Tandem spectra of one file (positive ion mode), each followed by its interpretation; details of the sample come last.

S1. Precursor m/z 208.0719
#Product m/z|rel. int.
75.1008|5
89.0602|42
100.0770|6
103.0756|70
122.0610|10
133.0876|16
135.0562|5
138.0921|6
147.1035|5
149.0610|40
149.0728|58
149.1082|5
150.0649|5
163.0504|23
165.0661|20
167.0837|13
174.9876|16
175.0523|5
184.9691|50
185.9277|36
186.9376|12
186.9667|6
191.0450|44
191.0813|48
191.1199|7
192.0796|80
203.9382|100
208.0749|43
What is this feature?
Tentative composition C12H11NNaO+. This ion alone may not settle the call. Some main peaks are unassigned, so the spectrum may be mixed. Observed at 1.5 min.

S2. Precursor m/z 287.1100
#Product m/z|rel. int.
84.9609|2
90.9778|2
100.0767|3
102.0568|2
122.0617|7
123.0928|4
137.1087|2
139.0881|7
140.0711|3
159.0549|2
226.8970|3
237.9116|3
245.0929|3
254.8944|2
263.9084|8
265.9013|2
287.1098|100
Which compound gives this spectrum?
Reads as inorganic or metal-containing ion. A better scan would help confirm this. Observed at 1.5 min.

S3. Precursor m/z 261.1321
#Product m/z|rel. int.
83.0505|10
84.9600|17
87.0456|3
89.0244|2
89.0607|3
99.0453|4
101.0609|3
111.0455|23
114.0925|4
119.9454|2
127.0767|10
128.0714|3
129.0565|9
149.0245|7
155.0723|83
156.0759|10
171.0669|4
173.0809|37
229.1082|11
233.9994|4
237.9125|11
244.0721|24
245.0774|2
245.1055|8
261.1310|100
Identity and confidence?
Likely magnesium adduct ion: MgC12H19N3O2+. Observed at 1.5 min.

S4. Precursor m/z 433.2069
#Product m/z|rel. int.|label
83.0496|7|C5H7O+
101.0600|2|
111.0443|15|C6H7O2+
113.0598|2|
127.0754|4|C7H11O2+
129.0546|4|C6H9O3+
155.0701|100|
156.0734|11|
173.0807|21|C8H13O4+
174.0840|2|
199.0963|2|
217.1067|15|C10H17O5+
218.1097|2|
389.1800|8|C18H29O9+ (C2H4O lost)
433.2064|31|C20H33O10+ precursor
What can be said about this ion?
[M+H]+ of C20H32O10; best candidate, uncertain: 1,4,7,14,17,20-hexaoxacyclohexacosane-8,13,21,26-tetrone, O=C1CCCCC(=O)OCCOCCOC(=O)CCCCC(=O)OCCOCCO1. Observed at 1.5 min.
Ranked candidates for C20H32O10 [M+H]+: 0.67 1,4,7,14,17,20-hexaoxacyclohexacosane-8,13,21,26-tetrone, O=C1CCCCC(=O)OCCOCCOC(=O)CCCCC(=O)OCCOCCO1; 0.33 other

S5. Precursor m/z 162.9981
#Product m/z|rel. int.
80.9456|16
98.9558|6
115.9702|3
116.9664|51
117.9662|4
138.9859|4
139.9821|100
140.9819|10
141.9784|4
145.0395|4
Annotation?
Reads as inorganic or metal-containing ion. Observed at 1.5 min.

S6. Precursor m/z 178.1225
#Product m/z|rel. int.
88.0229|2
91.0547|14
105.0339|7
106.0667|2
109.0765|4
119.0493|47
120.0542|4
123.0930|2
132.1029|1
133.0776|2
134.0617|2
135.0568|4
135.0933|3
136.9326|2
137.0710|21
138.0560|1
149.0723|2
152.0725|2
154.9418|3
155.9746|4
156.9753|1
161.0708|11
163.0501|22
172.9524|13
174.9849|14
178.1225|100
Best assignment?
Ion formula C11H16NO+; adduct and structure open. Observed at 1.6 min.

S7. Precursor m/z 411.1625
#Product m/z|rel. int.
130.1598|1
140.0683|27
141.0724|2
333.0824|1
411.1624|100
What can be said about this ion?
Ion formula C18H28NaO9+; adduct and structure open. This ion alone may not settle the call. Observed at 1.6 min.

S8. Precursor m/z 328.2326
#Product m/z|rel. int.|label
87.0454|13|C4H7O2+
89.0602|100|C4H9O2+
90.0640|3|
103.0394|28|C4H7O3+
103.0765|4|C5H11O2+
107.0715|3|
122.0601|25|
133.0859|63|
134.0902|3|
135.0931|5|
139.0865|22|
149.0719|5|
161.0463|3|
163.0987|3|
177.1120|21|C8H17O4+ (C6H17NO3 lost)
185.0423|3|
192.0788|3|
239.1515|4|
283.1210|2|
283.1466|6|
283.1747|98|C12H27O7+ (C2H7N lost)
284.1783|14|
293.1262|3|
328.2358|3|C14H34NO7+ precursor
What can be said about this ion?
Tentative composition C14H34NO7+. Observed at 1.6 min.

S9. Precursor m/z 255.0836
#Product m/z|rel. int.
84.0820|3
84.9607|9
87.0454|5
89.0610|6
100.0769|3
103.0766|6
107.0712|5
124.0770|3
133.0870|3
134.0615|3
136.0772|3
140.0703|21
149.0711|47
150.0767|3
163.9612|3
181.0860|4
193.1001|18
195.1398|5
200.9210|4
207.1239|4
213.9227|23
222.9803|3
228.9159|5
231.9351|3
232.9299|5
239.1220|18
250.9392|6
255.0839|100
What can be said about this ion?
Fragments with one fitting formula: 89.0610 C4H9O2+, 87.0454 C4H7O2+. Formula: undetermined. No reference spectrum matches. Observed at 1.6 min.

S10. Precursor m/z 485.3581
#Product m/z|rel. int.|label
84.0821|5|C5H10N+ tetrahydropyridinium (piperidine type)
102.0917|100|C5H12NO+
103.0962|5|
123.1173|9|C9H15+
127.0875|3|
128.1086|5|C7H14NO+
184.1716|5|C11H22NO+ (piece *C1CC(C)(C)N(CCO)C(C)(C)C1)
302.2012|12|
485.3584|59|C26H49N2O6+ precursor
Best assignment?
Likely CC1(C)CC(OC(=O)CCC(=O)OC2CC(C)(C)N(CCO)C(C)(C)C2)CC(C)(C)N1CCO (C26H48N2O6, [M+H]+). Likely class: Piperidines. Observed at 1.6 min.
Ranked candidates for C26H48N2O6 [M+H]+: 0.72 CC1(C)CC(OC(=O)CCC(=O)OC2CC(C)(C)N(CCO)C(C)(C)C2)CC(C)(C)N1CCO; 0.04 CCON1C(C)(C)CC(OC(=O)CCC(=O)OC2CC(C)(C)N(OCC)C(C)(C)C2)CC1(C)C; 0.24 other

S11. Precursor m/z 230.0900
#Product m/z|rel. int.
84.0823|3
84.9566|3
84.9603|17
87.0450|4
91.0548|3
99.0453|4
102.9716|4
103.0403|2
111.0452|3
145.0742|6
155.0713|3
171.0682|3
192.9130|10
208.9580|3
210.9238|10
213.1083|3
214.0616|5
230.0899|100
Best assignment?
Ion formula C10H13N3NaO2+; adduct and structure open. This ion alone may not settle the call. Observed at 1.6 min.

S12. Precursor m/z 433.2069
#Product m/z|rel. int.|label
83.0497|7|C5H7O+
111.0443|15|C6H7O2+
113.0599|2|
127.0754|5|C7H11O2+
129.0546|4|C6H9O3+
155.0701|100|
156.0735|10|
173.0807|21|C8H13O4+
174.0842|2|
217.1068|15|C10H17O5+
218.1101|2|
261.1334|2|
345.1539|2|
389.1800|9|C18H29O9+ (C2H4O lost)
390.1838|2|
433.2065|33|C20H33O10+ precursor
What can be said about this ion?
[M+H]+ of C20H32O10; best candidate, uncertain: 1,4,7,14,17,20-hexaoxacyclohexacosane-8,13,21,26-tetrone, O=C1CCCCC(=O)OCCOCCOC(=O)CCCCC(=O)OCCOCCO1. Observed at 1.6 min.
Ranked candidates for C20H32O10 [M+H]+: 0.67 1,4,7,14,17,20-hexaoxacyclohexacosane-8,13,21,26-tetrone, O=C1CCCCC(=O)OCCOCCOC(=O)CCCCC(=O)OCCOCCO1; 0.33 other

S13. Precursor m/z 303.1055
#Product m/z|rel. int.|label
100.0773|1|
149.0726|1|
155.0716|1|
201.0760|2|C9H13O5+ (C2H7NaO3 lost)
214.0591|6|
226.8958|1|
227.1829|1|
231.0532|1|
243.0884|1|C11H15O6+ (H5NaO2 lost)
246.0921|1|
253.8839|1|
259.0833|3|
263.9084|1|
303.1050|100|C11H20NaO8+ precursor
What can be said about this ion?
C11H20NaO8+; most likely C11H20O8 as [M+Na]+. No structure assigned. A better scan would help confirm this. Observed at 1.6 min.

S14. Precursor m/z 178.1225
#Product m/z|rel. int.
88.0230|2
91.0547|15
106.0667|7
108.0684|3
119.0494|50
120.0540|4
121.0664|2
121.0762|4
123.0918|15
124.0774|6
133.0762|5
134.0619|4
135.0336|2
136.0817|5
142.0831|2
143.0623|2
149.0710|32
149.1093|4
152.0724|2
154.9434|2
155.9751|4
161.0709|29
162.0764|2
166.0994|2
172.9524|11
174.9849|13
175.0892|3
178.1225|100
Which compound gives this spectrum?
Tentative composition C11H16NO+. Observed at 1.7 min.

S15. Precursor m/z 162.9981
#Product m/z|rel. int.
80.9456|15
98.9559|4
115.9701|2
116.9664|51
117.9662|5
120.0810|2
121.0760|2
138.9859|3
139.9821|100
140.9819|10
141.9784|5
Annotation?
Reads as inorganic or metal-containing ion. Observed at 1.7 min.

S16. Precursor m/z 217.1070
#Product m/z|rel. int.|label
83.0497|15|C5H7O+ (C5H10O4 lost)
83.0860|3|
85.0651|3|
87.0444|4|C4H7O2+ (C6H10O3 lost)
89.0236|3|
89.0601|6|C4H9O2+ (C6H8O3 lost)
101.0600|9|C5H9O2+ (C5H8O3 lost)
111.0443|50|C6H7O2+ (C4H10O3 lost)
112.0480|4|
113.0596|3|
127.0754|6|C7H11O2+ (C3H6O3 lost)
129.0547|18|C6H9O3+ (C4H8O2 lost)
155.0701|100|
156.0736|10|
172.1326|5|
172.9526|3|
173.0809|52|C8H13O4+ (C2H4O lost)
174.0842|5|
191.0816|7|
193.9474|3|
194.9434|30|
195.9435|4|
199.0853|4|
199.0973|5|C10H15O4+ (H2O lost)
201.1022|3|
202.0614|3|
212.9543|3|
217.1063|77|C10H17O5+ precursor
Annotation?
Tentative composition C10H17O5+. Observed at 1.7 min.

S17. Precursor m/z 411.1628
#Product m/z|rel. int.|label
84.0453|2|C4H6NO+
115.9946|1|
136.0638|7|
140.0700|14|C7H10NO2+
162.0428|6|
230.0966|2|
265.0590|2|
281.1031|6|
292.2216|1|
372.1005|1|
411.1621|100|C16H23N6O7+ precursor
What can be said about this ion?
C16H23N6O7+; most likely C16H22N6O7 as [M+H]+. No structure assigned. A better scan would help confirm this. Observed at 1.7 min.

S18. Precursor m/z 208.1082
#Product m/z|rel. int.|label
89.0603|5|
103.0757|8|C5H11O2+ (C5H3N3 lost)
121.0776|2|
123.0933|3|
134.0475|3|
137.0709|3|
148.0392|4|C8H6NO2+ (C2H8N2 lost)
149.0709|100|C8H9N2O+ (C2H5NO lost)
150.0746|11|
165.0659|20|C8H9N2O2+ (C2H5N lost)
165.1044|2|
167.0705|2|
167.1203|3|
174.9872|2|
184.9693|6|
185.9280|4|
189.1049|4|
191.0479|3|
192.0768|6|C9H10N3O2+ (CH4 lost)
203.9382|14|
Annotation?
C10H14N3O2+; most likely C10H13N3O2 as [M+H]+. No structure assigned. Observed at 1.7 min.

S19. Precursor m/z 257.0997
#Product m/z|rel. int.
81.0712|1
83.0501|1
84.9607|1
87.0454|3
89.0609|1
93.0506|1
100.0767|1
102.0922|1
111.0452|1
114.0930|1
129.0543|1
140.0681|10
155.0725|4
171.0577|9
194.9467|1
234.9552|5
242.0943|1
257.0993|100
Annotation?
Ion formula C10H18NaO6+; adduct and structure open. This ion alone may not settle the call. Observed at 1.7 min.

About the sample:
Sample origin: Homo sapiens
MS platform: Q Exactive
Preparation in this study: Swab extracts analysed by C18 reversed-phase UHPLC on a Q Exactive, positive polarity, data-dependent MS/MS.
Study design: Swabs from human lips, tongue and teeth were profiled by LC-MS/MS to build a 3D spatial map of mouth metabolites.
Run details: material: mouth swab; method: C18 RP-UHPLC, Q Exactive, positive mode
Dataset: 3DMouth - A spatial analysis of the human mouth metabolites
Keywords: Human, Swab, Mouth, Teeth
Accession: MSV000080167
